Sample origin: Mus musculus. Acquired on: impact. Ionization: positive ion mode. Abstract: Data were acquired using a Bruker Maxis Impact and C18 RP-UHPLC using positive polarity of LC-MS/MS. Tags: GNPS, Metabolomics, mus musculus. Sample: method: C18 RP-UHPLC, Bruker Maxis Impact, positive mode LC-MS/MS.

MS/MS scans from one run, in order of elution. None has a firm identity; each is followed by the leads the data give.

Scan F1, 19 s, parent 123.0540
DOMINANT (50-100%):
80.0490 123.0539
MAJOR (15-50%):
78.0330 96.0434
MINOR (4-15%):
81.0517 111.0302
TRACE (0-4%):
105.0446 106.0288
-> Losses from the precursor: HCN to 96.0434, CH3NO to 78.0330. By mass alone: 80.0490 C5H6N+, 78.0330 C5H4N+.

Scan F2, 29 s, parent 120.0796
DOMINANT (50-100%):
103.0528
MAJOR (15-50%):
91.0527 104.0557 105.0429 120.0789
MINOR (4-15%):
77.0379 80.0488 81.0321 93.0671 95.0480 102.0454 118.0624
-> Losses from the precursor: NH3 to 103.0528. By mass alone: 103.0528 C8H7+, 80.0488 C5H6N+, 77.0379 C6H5+.

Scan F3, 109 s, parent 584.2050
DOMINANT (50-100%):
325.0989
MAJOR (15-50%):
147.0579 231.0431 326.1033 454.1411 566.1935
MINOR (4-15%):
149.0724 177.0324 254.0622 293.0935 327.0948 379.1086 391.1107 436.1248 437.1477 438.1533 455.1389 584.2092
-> Best ion formula, uncertain: C21H38N5O10S2+.
Fragment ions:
566.1935 C21H36N5O9S2+ (loss of H2O)
147.0579 C5H11N2OS+

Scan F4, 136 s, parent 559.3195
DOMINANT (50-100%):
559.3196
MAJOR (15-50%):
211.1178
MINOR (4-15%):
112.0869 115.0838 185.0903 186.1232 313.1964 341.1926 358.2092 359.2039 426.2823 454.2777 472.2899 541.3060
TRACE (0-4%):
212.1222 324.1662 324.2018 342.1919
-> Ion C23H43N8O8+, likely [M+H]+ of C23H42N8O8; structure open.
Fragment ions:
559.3196 precursor
541.3060 C23H41N8O7+ (loss of H2O)
358.2092 C20H28N3O3+
324.2018 C15H26N5O3+
211.1178 C9H15N4O2+
186.1232 C8H16N3O2+
185.0903 C8H13N2O3+
112.0869 C5H10N3+

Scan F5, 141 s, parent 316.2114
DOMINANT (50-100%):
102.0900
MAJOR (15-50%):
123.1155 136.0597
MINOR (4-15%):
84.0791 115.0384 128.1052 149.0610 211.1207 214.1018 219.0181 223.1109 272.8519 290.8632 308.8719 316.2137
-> Best ion formula, uncertain: C16H30NO5+.
Fragment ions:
316.2137 precursor
136.0597 C4H10NO4+ (loss of C12H20O)
128.1052 C7H14NO+ (loss of C9H16O4)
123.1155 C9H15+ (loss of C7H15NO5)
115.0384 C5H7O3+
102.0900 C5H12NO+

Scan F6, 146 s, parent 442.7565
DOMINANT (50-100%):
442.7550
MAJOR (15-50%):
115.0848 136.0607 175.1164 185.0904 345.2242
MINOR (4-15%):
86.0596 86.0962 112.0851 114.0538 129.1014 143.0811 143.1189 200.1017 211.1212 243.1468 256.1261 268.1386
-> By mass alone: 114.0538 C5H8NO2+, 86.0962 C5H12N+, 86.0596 C4H8NO+.

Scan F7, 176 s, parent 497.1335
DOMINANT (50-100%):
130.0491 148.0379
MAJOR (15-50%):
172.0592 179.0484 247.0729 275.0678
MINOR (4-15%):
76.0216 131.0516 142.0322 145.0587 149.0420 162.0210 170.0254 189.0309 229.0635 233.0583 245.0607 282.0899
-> Ion C20H25N4O9S+, likely [M+H]+ of C20H24N4O9S; structure open. Likely class: Carboxylic acids and derivatives.
Fragment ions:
172.0592 C7H10NO4+
170.0254 C7H8NO2S+
162.0210 C5H8NO3S+
148.0379 C8H6NO2+
142.0322 C6H8NOS+
130.0491 C5H8NO3+
76.0216 C2H6NS+
Possible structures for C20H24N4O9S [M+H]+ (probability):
CC(=O)NC(CCC(=O)NC(CSC(=O)c1ccccc1NC=O)C(=O)NCC(=O)O)C(=O)O (in silico), p=0.10
other, p=0.90

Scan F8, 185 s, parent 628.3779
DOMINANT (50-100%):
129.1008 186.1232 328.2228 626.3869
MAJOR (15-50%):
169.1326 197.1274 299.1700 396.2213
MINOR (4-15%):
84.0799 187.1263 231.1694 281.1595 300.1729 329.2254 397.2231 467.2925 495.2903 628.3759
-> Ion C27H50N9O8+, likely [M+H]+ of C27H49N9O8; structure open. This scan alone may not settle the call.
Fragment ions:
628.3759 precursor
495.2903 C23H39N6O6+ (loss of C4H11N3O2)
396.2213 C18H30N5O5+
281.1595 C13H21N4O3+
231.1694 C11H23N2O3+
197.1274 C10H17N2O2+
186.1232 C8H16N3O2+
169.1326 C9H17N2O+
129.1008 C6H13N2O+
84.0799 C5H10N+

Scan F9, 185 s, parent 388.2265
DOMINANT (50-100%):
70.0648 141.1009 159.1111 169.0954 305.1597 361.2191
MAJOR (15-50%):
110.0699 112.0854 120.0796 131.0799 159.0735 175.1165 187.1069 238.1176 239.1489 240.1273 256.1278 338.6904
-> By mass alone: 131.0799 C5H11N2O2+, 120.0796 C8H10N+, 112.0854 C5H10N3+, 110.0699 C5H8N3+, 70.0648 C4H8N+.

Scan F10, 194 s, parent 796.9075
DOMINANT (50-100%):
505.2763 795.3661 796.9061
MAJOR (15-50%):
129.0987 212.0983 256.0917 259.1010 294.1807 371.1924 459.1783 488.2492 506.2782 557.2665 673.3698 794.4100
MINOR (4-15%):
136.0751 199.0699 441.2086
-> By mass alone: 136.0751 C8H10NO+.

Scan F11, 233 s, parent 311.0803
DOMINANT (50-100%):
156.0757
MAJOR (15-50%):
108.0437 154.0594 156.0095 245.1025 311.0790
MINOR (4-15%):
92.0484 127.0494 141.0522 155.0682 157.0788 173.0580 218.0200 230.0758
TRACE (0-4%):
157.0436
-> Likely Sulfadimethoxine, COc1cc(NS(=O)(=O)c2ccc(N)cc2)nc(OC)n1 (C12H14N4O4S, [M+H]+). Likely class: Benzene and substituted derivatives.
Fragment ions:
311.0790 precursor
245.1025 C12H13N4O2+ (loss of H2O2S)
156.0757 C6H10N3O2+ (*Nc1cc(OC)nc(OC)n1)
154.0594 C6H8N3O2+ (*Nc1cc(OC)nc(OC)n1)
127.0494 C5H7N2O2+ (loss of C7H8N2O2S)
108.0437 C6H6NO+
92.0484 C6H6N+ (*c1ccc(N)cc1)
Possible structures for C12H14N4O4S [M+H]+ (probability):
Sulfadimethoxine, COc1cc(NS(=O)(=O)c2ccc(N)cc2)nc(OC)n1, p=0.79
sulphamoprine, COc1cc(OC)nc(NS(=O)(=O)c2ccc(N)cc2)n1, p=0.09
Sulfadoxine, COc1ncnc(NS(=O)(=O)c2ccc(N)cc2)c1OC, p=0.05
other, p=0.07

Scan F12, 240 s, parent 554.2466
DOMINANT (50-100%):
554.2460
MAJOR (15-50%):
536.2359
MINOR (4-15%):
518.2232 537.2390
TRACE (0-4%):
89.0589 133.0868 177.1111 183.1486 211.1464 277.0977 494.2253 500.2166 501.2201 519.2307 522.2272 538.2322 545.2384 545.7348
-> Ranked ion formulas (unconfirmed): C27H37N3NaO8+ 0.32. Losses from the precursor: 2 H2O to 518.2232. By mass alone: 89.0589 C4H9O2+.

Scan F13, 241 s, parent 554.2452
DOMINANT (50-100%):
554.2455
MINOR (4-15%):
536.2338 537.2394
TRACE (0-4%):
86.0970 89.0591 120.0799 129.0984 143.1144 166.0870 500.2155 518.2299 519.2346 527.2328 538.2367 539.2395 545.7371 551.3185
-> By mass alone: 120.0799 C8H10N+, 89.0591 C4H9O2+.

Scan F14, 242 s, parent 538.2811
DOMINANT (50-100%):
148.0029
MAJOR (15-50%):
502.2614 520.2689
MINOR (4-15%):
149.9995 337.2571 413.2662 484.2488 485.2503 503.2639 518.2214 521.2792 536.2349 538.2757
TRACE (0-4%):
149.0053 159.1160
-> Ion C26H45NNaO7S+, likely [M+Na]+ of C26H45NO7S; structure open. Likely class: Steroids and steroid derivatives.
Fragment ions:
538.2757 precursor
520.2689 C26H43NNaO6S+ (loss of H2O)
337.2571 C17H37O6+
Possible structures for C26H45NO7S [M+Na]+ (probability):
taurohyocholic acid, CC(CCC(=O)NCCS(=O)(=O)O)C1CCC2C3C(O)C(O)C4CC(O)CCC4(C)C3CCC12C, p=0.30
CC(CCC(=O)NCCS(=O)(=O)O)C1CCC2C3C(O)CC4CC(O)CCC4(C)C3C(O)CC12C, p=0.04
CC(CCC(=O)NCCS(=O)(=O)O)C1CCC2C3CC(O)C4CC(O)CCC4(C)C3CC(O)C12C, p=0.04
other, p=0.62

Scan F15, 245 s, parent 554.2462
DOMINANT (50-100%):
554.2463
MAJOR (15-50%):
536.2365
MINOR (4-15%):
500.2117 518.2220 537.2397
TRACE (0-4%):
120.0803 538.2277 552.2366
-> Losses from the precursor: 2 H2O to 518.2220, 3 H2O to 500.2117. By mass alone: 120.0803 C8H10N+.

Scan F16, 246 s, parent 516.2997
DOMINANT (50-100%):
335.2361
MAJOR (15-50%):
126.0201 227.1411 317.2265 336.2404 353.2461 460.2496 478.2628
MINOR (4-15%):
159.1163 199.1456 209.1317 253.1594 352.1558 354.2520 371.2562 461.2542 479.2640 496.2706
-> Best ion formula, uncertain: C26H46NO7S+. Likely class: Steroids and steroid derivatives.
Fragment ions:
371.2562 C24H35O3+ (loss of C2H11NO4S)
353.2461 C24H33O2+ (loss of C2H13NO5S)
317.2265 C21H33S+ (loss of C5H13NO7)
253.1594 C15H25OS+
227.1411 C16H19O+
209.1317 C16H17+
159.1163 C12H15+

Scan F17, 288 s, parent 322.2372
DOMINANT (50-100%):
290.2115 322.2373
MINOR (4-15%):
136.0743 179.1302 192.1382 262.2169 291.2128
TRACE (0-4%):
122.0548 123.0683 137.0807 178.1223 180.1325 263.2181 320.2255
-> Ion formula C19H32NO3+; adduct and structure open. This scan alone may not settle the call.

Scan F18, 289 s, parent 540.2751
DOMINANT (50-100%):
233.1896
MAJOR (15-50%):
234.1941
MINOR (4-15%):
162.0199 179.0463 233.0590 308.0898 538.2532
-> Best ion formula, uncertain: C26H42N3O7S+. Likely class: Carboxylic acids and derivatives.
Fragment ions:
308.0898 C10H18N3O6S+
233.1896 C16H25O+

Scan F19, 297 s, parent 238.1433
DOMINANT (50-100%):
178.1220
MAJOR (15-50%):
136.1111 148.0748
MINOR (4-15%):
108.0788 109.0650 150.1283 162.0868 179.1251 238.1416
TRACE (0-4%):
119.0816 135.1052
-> Ion C13H20NO3+, likely [M+H]+ of C13H19NO3; structure open.
Fragment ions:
238.1416 precursor
178.1220 C11H16NO+ (loss of C2H4O2)
148.0748 C9H10NO+ (loss of C4H10O2)
136.1111 C9H14N+ (loss of C4H6O3)
109.0650 C7H9O+ (loss of C6H11NO2)

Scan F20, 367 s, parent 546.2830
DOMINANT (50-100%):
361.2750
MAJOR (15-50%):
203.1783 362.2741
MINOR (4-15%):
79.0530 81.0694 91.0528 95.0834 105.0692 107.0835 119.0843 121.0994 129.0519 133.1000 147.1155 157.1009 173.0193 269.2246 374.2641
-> Ion formula C26H45NO9P+; adduct and structure open.

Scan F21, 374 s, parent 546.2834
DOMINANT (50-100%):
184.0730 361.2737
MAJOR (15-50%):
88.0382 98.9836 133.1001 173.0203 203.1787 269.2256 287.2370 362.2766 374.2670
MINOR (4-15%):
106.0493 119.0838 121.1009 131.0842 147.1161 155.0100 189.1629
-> A weak lead: LPS 20:4, C26H44NO9P, [M+H]+.
Fragment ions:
374.2670 C23H36NO3+ (loss of C3H9O6P)
361.2737 C23H37O3+ (loss of C3H8NO6P)
269.2256 C20H29+
203.1787 C15H23+
189.1629 C14H21+
184.0730 C5H15NO4P+
173.0203 C3H10O6P+
155.0100 C3H8O5P+
147.1161 C11H15+
133.1001 C10H13+
131.0842 C10H11+
121.1009 C9H13+
119.0838 C9H11+
106.0493 C3H8NO3+
98.9836 H4O4P+
88.0382 C3H6NO2+

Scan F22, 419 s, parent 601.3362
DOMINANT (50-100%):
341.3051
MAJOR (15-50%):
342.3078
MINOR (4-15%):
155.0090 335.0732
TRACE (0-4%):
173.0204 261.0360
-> Likely the lipid LPI 18:0 (C27H53O12P, [M+H]+).
Fragment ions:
341.3051 C21H41O3+
335.0732 C9H20O11P+
155.0090 C3H8O5P+

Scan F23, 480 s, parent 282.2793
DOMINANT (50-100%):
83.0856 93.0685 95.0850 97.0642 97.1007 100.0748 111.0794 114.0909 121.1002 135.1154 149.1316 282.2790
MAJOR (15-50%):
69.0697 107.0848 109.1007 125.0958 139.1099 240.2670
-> A weak lead: FA 18:1 amide, C18H35NO, [M+H]+.
Fragment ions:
282.2790 precursor
240.2670 C16H34N+ (loss of C2H2O)
149.1316 C11H17+ (loss of C7H19NO)
139.1099 C9H15O+ (loss of C9H21N)
135.1154 C10H15+ (loss of C8H21NO)
125.0958 C8H13O+ (loss of C10H23N)
121.1002 C9H13+ (loss of C9H23NO)
114.0909 C6H12NO+ (loss of C12H24)
111.0794 C7H11O+ (loss of C11H25N)
109.1007 C8H13+ (loss of C10H23NO)
107.0848 C8H11+ (loss of C10H25NO)
100.0748 C5H10NO+ (loss of C13H26)
97.1007 C7H13+ (loss of C11H23NO)
97.0642 C6H9O+ (loss of C12H27N)
95.0850 C7H11+ (loss of C11H25NO)
93.0685 C7H9+ (loss of C11H27NO)
83.0856 C6H11+ (loss of C12H25NO)
69.0697 C5H9+

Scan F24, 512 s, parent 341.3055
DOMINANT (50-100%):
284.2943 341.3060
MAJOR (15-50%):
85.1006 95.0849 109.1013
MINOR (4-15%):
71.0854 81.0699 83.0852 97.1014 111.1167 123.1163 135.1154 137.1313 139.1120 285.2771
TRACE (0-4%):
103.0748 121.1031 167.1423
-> By mass alone: 137.1313 C10H17+, 135.1154 C10H15+, 123.1163 C9H15+, 111.1167 C8H15+, 109.1013 C8H13+, 97.1014 C7H13+, 95.0849 C7H11+, 85.1006 C6H13+, 83.0852 C6H11+, 81.0699 C6H9+, 71.0854 C5H11+.

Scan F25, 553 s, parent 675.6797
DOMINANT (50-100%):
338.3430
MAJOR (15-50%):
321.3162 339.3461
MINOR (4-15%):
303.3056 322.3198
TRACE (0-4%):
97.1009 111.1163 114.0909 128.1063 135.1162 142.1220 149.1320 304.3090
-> Ion formula C44H87N2O2+; adduct and structure open.
